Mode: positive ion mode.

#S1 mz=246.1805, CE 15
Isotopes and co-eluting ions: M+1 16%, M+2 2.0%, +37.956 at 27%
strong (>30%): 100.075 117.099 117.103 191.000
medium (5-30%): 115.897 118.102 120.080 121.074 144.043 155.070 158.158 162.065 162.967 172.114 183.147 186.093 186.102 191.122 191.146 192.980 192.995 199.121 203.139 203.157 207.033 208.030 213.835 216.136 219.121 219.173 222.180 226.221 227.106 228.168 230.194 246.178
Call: Fragments with one fitting formula: 117.103 C5H13N2O+. RT 24.7 min.

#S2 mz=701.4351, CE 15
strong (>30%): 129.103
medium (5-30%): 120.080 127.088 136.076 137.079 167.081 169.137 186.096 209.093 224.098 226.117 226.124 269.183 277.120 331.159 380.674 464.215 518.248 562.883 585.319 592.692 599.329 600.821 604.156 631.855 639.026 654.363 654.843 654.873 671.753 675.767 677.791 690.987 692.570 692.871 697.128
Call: Fragments with one fitting formula: 136.076 C8H10NO+, 129.103 C6H13N2O+. The spectrum may be mixed. RT 14.9 min.

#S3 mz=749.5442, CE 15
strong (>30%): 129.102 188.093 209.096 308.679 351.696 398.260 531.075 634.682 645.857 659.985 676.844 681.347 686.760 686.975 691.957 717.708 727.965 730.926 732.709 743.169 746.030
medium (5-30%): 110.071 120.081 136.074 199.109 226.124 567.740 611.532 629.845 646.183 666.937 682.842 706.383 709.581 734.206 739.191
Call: Fragments with one fitting formula: 129.102 C6H13N2O+, 120.081 C8H10N+, 110.071 C5H8N3+. The spectrum may be mixed. RT 15.0 min.

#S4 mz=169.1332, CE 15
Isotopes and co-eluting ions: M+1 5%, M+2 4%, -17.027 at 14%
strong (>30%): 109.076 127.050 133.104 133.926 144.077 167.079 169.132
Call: The ion is C9H17N2O+. This scan alone may not settle the call. Some main peaks are unassigned, so the spectrum may be mixed. RT 18.2 min.

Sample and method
Instrument: Waters SYNAPT G2-S
